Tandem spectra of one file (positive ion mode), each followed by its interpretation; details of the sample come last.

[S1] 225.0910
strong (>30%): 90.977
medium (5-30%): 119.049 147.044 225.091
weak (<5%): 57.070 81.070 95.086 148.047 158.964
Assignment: C15H13O2+; most likely C15H12O2 as [M+H]+. No structure assigned. Some main peaks are unassigned, so the spectrum may be mixed. Retention 302 s.

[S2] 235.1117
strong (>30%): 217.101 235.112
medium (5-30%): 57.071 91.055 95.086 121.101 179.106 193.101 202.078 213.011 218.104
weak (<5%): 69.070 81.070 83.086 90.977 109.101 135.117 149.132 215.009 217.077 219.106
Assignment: C17H15O+; most likely C17H14O as [M+H]+. No structure assigned. Retention 298 s.
Assigned peaks: 235.112: precursor; 217.101: C17H13+; 202.078: C16H10+•; 91.055: C7H7+; 81.070: C6H9+; 69.070: C5H9+

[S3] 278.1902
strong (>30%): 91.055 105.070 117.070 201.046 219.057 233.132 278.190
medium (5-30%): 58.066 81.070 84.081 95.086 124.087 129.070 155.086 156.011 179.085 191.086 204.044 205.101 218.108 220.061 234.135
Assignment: Composition C20H24N+; not identified further. Retention 299 s.
Assigned peaks: 278.190: precursor; 233.132: C18H17+; 205.101: C16H13+; 191.086: C15H11+; 179.085: C14H11+; 155.086: C12H11+; 129.070: C10H9+; 117.070: C9H9+; 105.070: C8H9+; 95.086: C7H11+; 91.055: C7H7+; 84.081: C5H10N+; 81.070: C6H9+; 58.066: C3H8N+

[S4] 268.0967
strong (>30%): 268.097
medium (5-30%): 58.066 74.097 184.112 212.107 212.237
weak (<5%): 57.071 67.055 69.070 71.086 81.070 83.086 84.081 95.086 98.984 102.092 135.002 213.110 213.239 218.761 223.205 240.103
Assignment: Ion formula probably C16H14NO3+. May be an in-source fragment. Retention 302 s.

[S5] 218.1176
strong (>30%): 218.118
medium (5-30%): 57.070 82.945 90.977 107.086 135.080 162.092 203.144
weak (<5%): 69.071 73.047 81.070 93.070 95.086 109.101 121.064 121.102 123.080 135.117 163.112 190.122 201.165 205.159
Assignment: Ion formula probably C13H16NO2+. Retention 297 s.
Assigned peaks: 218.118: precursor; 163.112: C11H15O+; 162.092: C10H12NO+; 135.117: C10H15+; 135.080: C9H11O+; 123.080: C8H11O+; 121.102: C9H13+; 121.064: C8H9O+; 109.101: C8H13+; 107.086: C8H11+; 95.086: C7H11+; 93.070: C7H9+; 81.070: C6H9+; 69.071: C5H9+; 57.070: C4H9+

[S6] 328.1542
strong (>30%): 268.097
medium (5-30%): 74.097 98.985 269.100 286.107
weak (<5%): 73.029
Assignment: C19H22NO4+; most likely C19H21NO4 as [M+H]+. No structure assigned. Retention 291 s.

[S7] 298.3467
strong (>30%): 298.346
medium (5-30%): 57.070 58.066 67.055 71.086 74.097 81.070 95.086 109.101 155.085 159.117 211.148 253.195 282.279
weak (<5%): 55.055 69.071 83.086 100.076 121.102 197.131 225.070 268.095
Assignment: Composition C20H44N+; not identified further. Retention 292 s.

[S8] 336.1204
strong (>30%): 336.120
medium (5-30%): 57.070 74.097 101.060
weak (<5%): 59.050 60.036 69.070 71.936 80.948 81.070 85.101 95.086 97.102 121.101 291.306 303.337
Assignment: Likely Coumarin 314, CCOC(=O)c1cc2cc3c4c(c2oc1=O)CCCN4CCC3 (C18H19NO4, [M+Na]+). This ion alone may not settle the call. Retention 295 s.
Assigned peaks: 336.120: precursor; 121.101: C9H13+; 101.060: C5H9O2+; 97.102: C7H13+; 95.086: C7H11+; 85.101: C6H13+; 81.070: C6H9+; 74.097: C4H12N+; 69.070: C5H9+; 59.050: C3H7O+; 57.070: C4H9+

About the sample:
MS platform: Q Exactive HF
Preparation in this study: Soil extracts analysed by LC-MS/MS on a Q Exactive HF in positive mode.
Run type: pooled QC
Study: Tuebingen Forest Soil Meta-Metabolome
Keywords: Soil, Meta-Metabolome
MassIVE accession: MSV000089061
